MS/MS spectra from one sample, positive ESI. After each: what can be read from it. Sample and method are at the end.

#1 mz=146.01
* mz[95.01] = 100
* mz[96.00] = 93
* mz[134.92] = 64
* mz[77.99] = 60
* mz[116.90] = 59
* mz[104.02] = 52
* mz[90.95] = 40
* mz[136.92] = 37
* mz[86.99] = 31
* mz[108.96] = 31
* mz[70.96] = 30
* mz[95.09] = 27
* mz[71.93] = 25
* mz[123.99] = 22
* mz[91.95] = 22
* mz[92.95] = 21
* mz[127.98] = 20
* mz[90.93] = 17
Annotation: Likely inorganic or metal-containing ion. A better scan would help confirm this. (p = 0.62). Retention time: 1.6 min.

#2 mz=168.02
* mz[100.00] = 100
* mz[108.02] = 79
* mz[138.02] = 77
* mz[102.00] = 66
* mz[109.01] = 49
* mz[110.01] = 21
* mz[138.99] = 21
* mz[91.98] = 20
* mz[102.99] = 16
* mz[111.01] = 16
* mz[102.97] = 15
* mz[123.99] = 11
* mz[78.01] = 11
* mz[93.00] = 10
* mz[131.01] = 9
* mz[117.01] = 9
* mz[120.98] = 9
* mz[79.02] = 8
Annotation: Likely magnesium adduct ion: MgC5H8N2OS+. (p = 0.67). Retention time: 1.6 min.

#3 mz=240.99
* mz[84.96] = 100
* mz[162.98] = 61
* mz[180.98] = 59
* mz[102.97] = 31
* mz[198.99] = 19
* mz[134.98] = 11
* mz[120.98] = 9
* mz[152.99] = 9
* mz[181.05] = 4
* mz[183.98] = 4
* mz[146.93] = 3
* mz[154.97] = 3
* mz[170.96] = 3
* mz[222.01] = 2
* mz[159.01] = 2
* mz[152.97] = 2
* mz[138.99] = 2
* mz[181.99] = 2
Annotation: Likely inorganic or metal-containing ion. (p = 0.80). Retention time: 1.6 min.

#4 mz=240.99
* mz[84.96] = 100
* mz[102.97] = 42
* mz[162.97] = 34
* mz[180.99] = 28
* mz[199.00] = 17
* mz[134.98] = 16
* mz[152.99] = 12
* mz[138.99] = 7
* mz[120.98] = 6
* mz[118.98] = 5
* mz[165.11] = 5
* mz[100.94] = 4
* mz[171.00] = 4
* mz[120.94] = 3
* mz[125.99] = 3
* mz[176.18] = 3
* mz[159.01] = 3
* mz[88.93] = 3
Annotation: Likely inorganic or metal-containing ion. (p = 0.80). Retention time: 1.7 min.

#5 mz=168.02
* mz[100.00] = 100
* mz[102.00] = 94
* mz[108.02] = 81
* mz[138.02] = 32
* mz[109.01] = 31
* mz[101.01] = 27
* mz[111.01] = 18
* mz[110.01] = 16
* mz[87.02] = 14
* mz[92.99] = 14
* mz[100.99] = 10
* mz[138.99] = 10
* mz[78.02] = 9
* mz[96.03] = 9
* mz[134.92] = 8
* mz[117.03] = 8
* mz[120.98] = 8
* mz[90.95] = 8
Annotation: Likely magnesium adduct ion: MgC5H8N2OS+. (p = 0.67). Retention time: 1.7 min.

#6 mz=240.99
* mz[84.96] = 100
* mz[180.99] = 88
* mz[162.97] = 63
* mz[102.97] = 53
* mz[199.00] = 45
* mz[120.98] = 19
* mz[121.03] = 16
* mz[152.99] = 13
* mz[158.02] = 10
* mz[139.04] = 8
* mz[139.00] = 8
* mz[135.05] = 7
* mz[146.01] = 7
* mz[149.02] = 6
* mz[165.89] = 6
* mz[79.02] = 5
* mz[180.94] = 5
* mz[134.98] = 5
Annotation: Likely inorganic or metal-containing ion. (p = 0.80). Retention time: 1.9 min.

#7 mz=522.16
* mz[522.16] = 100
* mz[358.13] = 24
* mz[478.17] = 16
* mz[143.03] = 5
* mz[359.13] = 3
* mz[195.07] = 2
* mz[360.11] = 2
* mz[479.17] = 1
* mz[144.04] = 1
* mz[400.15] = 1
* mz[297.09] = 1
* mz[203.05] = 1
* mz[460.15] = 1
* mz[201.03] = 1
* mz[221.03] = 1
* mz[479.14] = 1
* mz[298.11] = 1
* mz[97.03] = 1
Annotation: [M+Na]+ of C22H29NO12; probably O=C(O)Cc1cn(C2OC(CO)C(O)C(O)C2OC2OC(CO)C(O)C(O)C2O)c2ccccc12 or a near isomer. (p = 0.72). Retention time: 2.0 min.
Ranked candidates for C22H29NO12 [M+Na]+: O=C(O)Cc1cn(C2OC(CO)C(O)C(O)C2OC2OC(CO)C(O)C(O)C2O)c2ccccc12 0.19; none of these 0.81

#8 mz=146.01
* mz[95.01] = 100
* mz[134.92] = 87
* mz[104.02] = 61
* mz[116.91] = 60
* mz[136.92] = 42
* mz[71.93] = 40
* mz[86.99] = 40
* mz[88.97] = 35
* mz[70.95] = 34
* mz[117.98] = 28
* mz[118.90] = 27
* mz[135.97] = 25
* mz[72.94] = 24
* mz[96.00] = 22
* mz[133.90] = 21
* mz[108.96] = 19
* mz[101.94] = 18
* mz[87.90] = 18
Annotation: Likely inorganic or metal-containing ion. A better scan would help confirm this. (p = 0.76). Retention time: 2.0 min.

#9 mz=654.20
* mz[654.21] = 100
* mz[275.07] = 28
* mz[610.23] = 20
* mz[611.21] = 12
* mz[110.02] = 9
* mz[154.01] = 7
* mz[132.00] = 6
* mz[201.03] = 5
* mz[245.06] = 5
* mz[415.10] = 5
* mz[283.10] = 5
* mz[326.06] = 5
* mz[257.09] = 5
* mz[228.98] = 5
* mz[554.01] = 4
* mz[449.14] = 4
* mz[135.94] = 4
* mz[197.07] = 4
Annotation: Tentatively O=C(O)Cc1cn(C2OCC(OC3OC(CO)C(O)C(O)C3O)C(O)C2OC2OC(CO)C(O)C(O)C2O)c2ccccc12 or a related isomer (C27H37NO16, [M+Na]+). A better scan would help confirm this. (p = 0.62). Retention time: 2.1 min.
Ranked candidates for C27H37NO16 [M+Na]+: O=C(O)Cc1cn(C2OCC(OC3OC(CO)C(O)C(O)C3O)C(O)C2OC2OC(CO)C(O)C(O)C2O)c2ccccc12 0.62; none of these 0.38

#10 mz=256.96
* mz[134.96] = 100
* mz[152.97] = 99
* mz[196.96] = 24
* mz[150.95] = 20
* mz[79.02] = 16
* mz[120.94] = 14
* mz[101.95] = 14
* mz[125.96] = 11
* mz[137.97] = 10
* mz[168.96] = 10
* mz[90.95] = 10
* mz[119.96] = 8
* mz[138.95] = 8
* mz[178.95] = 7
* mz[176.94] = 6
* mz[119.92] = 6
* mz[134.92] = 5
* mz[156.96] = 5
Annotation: Likely inorganic or metal-containing ion. A better scan would help confirm this. (p = 0.73). Retention time: 2.1 min.

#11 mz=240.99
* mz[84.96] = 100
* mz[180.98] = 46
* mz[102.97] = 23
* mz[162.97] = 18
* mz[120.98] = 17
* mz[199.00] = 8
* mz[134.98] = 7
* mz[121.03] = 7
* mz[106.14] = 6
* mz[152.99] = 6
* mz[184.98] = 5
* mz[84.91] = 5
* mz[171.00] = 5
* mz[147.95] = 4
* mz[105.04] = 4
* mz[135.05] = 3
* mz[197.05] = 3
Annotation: Likely inorganic or metal-containing ion. (p = 0.80). Retention time: 2.1 min.

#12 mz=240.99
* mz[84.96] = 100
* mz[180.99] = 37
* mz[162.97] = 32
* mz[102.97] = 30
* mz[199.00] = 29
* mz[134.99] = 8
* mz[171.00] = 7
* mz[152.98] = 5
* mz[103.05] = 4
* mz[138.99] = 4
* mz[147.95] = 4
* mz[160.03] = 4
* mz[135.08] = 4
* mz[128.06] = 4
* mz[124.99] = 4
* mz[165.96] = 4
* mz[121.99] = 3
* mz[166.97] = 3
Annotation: Likely inorganic or metal-containing ion. (p = 0.80). Retention time: 2.2 min.

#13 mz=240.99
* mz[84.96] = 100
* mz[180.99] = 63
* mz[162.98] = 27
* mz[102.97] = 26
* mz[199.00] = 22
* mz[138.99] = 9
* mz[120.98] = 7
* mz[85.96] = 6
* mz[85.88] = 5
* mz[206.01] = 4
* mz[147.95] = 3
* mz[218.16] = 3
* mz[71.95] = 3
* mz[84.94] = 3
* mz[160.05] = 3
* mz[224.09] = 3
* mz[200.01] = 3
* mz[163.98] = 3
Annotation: Likely inorganic or metal-containing ion. (p = 0.80). Retention time: 2.2 min.

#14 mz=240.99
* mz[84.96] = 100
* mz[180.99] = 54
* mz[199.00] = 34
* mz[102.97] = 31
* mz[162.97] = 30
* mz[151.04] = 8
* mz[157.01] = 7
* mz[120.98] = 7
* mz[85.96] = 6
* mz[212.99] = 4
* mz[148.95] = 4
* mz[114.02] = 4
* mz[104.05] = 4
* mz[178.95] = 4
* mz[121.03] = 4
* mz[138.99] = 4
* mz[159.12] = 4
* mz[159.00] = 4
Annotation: Likely inorganic or metal-containing ion. (p = 0.80). Retention time: 2.2 min.

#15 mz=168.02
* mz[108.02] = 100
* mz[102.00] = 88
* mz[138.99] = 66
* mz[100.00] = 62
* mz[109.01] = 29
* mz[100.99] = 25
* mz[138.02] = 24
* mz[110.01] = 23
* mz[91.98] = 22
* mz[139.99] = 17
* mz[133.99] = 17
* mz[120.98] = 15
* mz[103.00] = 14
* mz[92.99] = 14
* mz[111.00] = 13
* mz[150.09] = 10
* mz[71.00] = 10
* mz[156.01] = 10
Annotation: Likely magnesium adduct ion: MgC5H8N2OS+. (p = 0.67). Retention time: 2.4 min.

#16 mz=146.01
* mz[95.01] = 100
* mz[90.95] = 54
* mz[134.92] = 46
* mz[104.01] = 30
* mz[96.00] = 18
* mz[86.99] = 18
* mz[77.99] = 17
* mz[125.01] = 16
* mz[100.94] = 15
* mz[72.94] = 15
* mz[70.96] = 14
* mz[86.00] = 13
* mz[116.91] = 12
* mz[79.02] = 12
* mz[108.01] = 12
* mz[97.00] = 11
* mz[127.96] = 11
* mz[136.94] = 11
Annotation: Likely inorganic or metal-containing ion. A better scan would help confirm this. (p = 0.73). Retention time: 2.5 min.

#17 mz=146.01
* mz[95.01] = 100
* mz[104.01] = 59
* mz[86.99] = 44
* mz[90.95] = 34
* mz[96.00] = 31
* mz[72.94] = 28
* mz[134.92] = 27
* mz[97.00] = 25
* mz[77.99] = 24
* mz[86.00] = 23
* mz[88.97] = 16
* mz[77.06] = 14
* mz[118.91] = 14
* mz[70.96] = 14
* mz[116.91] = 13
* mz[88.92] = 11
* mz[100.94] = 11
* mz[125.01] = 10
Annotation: Likely inorganic or metal-containing ion. A better scan would help confirm this. (p = 0.78). Retention time: 2.5 min.

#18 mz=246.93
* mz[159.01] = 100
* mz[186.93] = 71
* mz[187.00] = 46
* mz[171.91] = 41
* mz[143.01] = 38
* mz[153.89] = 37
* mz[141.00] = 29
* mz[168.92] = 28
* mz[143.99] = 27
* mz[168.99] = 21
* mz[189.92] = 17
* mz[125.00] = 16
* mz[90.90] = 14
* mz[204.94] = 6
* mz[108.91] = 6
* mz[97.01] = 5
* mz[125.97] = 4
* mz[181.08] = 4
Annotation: Likely inorganic or metal-containing ion. A better scan would help confirm this. (p = 0.78). Retention time: 2.6 min.

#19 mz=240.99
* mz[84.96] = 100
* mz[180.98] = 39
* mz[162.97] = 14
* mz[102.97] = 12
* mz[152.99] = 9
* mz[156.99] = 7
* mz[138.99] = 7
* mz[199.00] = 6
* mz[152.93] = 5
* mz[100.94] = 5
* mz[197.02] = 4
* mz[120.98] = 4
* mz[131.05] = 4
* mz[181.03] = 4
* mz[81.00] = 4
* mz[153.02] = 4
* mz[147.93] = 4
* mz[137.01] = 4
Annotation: Likely inorganic or metal-containing ion. (p = 0.80). Retention time: 2.6 min.

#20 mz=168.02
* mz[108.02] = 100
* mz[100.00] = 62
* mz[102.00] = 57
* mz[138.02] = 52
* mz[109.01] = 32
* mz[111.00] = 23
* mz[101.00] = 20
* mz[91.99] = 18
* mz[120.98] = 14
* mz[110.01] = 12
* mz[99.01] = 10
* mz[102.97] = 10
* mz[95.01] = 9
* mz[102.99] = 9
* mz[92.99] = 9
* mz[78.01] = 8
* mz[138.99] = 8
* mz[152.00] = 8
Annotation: Likely magnesium adduct ion: MgC5H8N2OS+. (p = 0.67). Retention time: 2.6 min.

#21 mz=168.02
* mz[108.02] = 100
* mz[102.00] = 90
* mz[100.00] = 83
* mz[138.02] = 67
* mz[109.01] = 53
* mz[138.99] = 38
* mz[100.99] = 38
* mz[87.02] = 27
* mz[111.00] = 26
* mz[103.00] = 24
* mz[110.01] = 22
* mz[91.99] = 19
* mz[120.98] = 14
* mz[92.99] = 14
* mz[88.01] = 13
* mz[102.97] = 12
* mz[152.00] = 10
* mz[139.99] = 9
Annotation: Likely magnesium adduct ion: MgC5H8N2OS+. (p = 0.67). Retention time: 2.7 min.

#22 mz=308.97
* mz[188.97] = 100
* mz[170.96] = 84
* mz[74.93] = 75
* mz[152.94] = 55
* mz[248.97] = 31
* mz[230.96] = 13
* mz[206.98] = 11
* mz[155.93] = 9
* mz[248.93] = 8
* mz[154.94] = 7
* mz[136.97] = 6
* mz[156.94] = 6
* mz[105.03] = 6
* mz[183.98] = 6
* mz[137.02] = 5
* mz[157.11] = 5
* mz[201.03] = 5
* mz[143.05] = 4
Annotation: Likely inorganic or metal-containing ion. (p = 0.80). Retention time: 2.7 min.

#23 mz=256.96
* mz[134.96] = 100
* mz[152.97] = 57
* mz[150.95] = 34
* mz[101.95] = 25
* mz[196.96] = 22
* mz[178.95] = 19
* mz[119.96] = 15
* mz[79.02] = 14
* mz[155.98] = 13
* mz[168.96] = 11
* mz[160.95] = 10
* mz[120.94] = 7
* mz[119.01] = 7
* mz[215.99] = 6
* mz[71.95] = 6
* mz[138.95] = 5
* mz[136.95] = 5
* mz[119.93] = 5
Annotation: Likely inorganic or metal-containing ion. (p = 0.80). Retention time: 2.7 min.

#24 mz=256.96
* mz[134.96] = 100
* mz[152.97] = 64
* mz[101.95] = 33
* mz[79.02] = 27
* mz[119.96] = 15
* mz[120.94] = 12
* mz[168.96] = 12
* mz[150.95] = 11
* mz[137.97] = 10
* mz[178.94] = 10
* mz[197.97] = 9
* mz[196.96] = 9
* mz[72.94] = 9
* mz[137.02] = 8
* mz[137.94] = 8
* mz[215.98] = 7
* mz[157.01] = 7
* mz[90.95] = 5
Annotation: Likely inorganic or metal-containing ion. A better scan would help confirm this. (p = 0.78). Retention time: 2.7 min.

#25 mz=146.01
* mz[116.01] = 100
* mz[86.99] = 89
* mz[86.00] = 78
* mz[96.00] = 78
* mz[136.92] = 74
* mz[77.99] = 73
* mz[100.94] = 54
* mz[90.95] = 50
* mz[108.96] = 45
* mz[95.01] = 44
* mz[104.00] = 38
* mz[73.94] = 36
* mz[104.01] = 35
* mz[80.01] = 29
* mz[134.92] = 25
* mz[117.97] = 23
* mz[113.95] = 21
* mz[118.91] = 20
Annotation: Likely inorganic or metal-containing ion. A better scan would help confirm this. (p = 0.71). Retention time: 2.8 min.

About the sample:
Acquired on: Maxis II HD Bruker q-TOF
Run type: standard
Study: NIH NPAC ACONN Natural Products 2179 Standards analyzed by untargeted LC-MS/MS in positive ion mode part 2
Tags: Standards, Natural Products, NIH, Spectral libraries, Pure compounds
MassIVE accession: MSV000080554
